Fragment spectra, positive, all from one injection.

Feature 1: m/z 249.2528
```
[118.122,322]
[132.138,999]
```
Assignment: Low-mass fragments fit 132.138 C7H18NO+, 118.122 C6H16NO+. No confident formula. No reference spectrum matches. Retention time: 30.2 min.

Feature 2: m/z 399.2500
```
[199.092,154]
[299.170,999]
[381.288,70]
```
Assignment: Composition C18H40O7P+; not identified further. This scan alone may not settle the call. Some main peaks are unassigned, so the spectrum may be mixed. Retention time: 30.2 min.

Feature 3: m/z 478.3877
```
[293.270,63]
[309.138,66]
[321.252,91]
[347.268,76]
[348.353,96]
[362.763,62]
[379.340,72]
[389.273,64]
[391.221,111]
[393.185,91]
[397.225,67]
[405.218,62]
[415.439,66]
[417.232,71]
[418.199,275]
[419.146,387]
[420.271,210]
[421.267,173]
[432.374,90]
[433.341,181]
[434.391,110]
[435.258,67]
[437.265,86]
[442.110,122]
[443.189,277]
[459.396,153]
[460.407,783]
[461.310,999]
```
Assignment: Tentative composition C29H52NO4+. This scan alone may not settle the call. Retention time: 30.3 min.

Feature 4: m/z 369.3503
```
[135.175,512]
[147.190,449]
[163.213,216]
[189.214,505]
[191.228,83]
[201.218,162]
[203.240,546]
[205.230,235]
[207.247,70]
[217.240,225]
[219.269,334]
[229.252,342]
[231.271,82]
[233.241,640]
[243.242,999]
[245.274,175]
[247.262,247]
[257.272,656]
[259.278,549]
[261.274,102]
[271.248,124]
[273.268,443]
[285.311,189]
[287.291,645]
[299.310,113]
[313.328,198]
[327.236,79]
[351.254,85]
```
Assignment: Composition C27H45+; not identified further. This scan alone may not settle the call. Some main peaks are unassigned, so the spectrum may be mixed. Retention time: 30.5 min.

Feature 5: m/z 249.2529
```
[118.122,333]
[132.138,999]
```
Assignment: Low-mass fragments fit 132.138 C7H18NO+, 118.122 C6H16NO+. No confident formula. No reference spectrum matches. Retention time: 30.5 min.

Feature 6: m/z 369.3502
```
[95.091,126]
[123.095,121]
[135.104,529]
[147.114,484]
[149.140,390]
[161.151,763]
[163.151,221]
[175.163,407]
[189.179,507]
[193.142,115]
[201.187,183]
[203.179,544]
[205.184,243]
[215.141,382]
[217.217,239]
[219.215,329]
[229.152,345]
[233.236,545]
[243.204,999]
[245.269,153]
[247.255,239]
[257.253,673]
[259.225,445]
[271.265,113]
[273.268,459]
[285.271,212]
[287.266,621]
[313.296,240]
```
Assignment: Tentative composition C27H45+. This scan alone may not settle the call. Some main peaks are unassigned, so the spectrum may be mixed. Retention time: 30.6 min.

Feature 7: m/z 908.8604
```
[523.522,60]
[551.571,52]
[579.604,95] C39H79O2+
[607.626,999]
[635.674,241]
[663.716,110]
```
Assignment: Tentative composition C57H114NO6+. Estimated probability 0.80. Retention time: 30.6 min.

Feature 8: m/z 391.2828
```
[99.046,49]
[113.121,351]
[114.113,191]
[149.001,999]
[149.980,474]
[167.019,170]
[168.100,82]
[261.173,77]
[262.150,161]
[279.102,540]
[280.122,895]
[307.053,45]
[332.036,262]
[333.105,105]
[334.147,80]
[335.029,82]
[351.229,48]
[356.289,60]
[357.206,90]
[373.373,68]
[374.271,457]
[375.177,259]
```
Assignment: Composition C24H39O4+; not identified further. This scan alone may not settle the call. Some main peaks are unassigned, so the spectrum may be mixed. Retention time: 30.7 min.

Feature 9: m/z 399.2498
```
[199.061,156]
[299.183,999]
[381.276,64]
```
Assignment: Composition C18H40O7P+; not identified further. This scan alone may not settle the call. Retention time: 30.7 min.

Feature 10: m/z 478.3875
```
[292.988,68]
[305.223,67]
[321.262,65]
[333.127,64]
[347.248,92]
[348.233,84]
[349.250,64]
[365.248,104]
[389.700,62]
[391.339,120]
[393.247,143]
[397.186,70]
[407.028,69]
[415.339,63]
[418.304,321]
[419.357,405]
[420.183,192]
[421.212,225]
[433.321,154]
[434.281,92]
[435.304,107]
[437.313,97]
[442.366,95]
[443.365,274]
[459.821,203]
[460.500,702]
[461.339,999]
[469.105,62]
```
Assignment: Tentative composition C29H52NO4+. This scan alone may not settle the call. Retention time: 30.8 min.

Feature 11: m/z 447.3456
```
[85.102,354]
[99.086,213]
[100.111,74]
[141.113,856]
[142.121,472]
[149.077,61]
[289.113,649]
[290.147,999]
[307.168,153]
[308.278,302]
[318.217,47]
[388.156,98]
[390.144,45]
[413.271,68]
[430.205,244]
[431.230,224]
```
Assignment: Tentative composition C28H47O4+. This scan alone may not settle the call. Some main peaks are unassigned, so the spectrum may be mixed. Retention time: 30.8 min.

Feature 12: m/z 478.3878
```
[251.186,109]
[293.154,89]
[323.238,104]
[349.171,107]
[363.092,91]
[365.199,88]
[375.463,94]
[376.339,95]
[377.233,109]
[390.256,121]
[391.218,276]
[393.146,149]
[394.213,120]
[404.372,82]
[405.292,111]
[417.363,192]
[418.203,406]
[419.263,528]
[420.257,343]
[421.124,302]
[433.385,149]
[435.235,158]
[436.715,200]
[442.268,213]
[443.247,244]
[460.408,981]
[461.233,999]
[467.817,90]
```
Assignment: Tentative composition C29H52NO4+. Retention time: 30.9 min.

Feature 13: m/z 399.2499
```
[199.094,149]
[299.178,999] C16H28O3P+
[381.280,66]
[399.252,146] precursor
```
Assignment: [M+H]+ of C18H39O7P, probably Tri(butoxyethyl)phosphate, CCCCOCCOP(=O)(OCCOCCCC)OCCOCCCC. Class: Organic phosphoric acids and derivatives. This scan alone may not settle the call. Estimated probability 0.85. Retention time: 30.9 min.
Structure candidates for C18H39O7P [M+H]+, most likely first: Tri(butoxyethyl)phosphate, CCCCOCCOP(=O)(OCCOCCCC)OCCOCCCC (0.85); other (0.15)

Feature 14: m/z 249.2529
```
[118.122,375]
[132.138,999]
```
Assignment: Low-mass fragments fit 132.138 C7H18NO+, 118.122 C6H16NO+. No confident formula. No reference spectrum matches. Retention time: 31.0 min.

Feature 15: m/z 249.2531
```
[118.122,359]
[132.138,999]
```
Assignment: Low-mass fragments fit 132.138 C7H18NO+, 118.122 C6H16NO+. No confident formula. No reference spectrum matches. Retention time: 31.1 min.

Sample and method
Species: Homo sapiens
MS platform: LTQ Velos ETD
Sample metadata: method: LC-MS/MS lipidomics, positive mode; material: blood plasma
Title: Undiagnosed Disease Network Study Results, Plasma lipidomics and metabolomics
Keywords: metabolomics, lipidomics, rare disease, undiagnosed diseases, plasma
